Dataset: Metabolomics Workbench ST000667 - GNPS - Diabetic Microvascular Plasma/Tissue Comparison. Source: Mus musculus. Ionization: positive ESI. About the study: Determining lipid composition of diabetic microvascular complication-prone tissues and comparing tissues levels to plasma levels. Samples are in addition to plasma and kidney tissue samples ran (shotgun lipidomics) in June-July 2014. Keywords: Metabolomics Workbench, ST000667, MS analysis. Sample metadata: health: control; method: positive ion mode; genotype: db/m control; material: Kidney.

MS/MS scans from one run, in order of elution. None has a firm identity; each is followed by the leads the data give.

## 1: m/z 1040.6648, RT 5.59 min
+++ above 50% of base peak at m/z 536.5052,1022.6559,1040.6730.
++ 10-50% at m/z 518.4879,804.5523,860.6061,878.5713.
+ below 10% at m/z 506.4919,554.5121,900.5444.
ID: Neutral losses: H2O to 1022.6559, C6H12O6 to 860.6061. No confident formula. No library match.

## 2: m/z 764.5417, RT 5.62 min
+++ above 50% of base peak at m/z 764.5520 [C40H79NO10P+ (precursor)].
++ 10-50% at m/z 184.0738 [C5H15NO4P+],575.5027 [C37H67O4+],623.4936.
+ below 10% at m/z 337.2719,338.2772,621.4868 [C34H70O7P+],622.4894,747.5165 [C40H76O10P+ loss of NH3].
ID: Best ion formula, uncertain: C40H79NO10P+. This ion alone may not settle the call.

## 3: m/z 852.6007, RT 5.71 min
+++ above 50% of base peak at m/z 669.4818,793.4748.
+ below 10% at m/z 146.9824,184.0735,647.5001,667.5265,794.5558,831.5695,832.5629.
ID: Best ion formula, uncertain: C48H85NO9P+. The selected precursor is its M+2 isotope peak.

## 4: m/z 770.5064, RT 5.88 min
+++ above 50% of base peak at m/z 184.0740 [C5H15NO4P+],383.2588 [C25H35O3+],385.2753 [C25H37O3+],386.2482,629.4887.
++ 10-50% at m/z 185.0758,388.2641 [C27H34NO+],585.5223 [C39H69O3+].
+ below 10% at m/z 186.0786,508.2853 [C27H43NO6P+].
ID: Best ion formula, uncertain: C45H73NO7P+. Likely class: Glycerophospholipids.

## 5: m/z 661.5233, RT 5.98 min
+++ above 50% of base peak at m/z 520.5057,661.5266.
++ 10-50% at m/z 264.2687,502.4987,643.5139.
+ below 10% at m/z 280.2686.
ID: Neutral losses: H2O to 643.5139, C2H8NO4P to 520.5057. No confident formula. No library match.

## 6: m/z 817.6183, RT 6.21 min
+++ above 50% of base peak at m/z 184.0737 [C5H15NO4P+],759.5695 [C46H80O6P+ loss of C2H6N2].
++ 10-50% at m/z 758.5690 [C45H79N2O5P+•],783.5707,784.5747 [C48H81O6P+•].
+ below 10% at m/z 185.0763,782.5651.
ID: Ion C48H86N2O6P+, likely [M+H]+ of C48H85N2O6P; structure open.

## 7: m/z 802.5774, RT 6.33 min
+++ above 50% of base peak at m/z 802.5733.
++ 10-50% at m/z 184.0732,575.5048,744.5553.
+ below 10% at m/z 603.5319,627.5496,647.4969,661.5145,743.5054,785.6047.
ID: Neutral losses: C3H9N to 743.5054. No confident formula. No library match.

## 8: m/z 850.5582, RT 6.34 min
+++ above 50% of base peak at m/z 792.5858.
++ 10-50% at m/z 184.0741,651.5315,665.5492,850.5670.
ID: Best ion formula, uncertain: C47H81NO10P+.
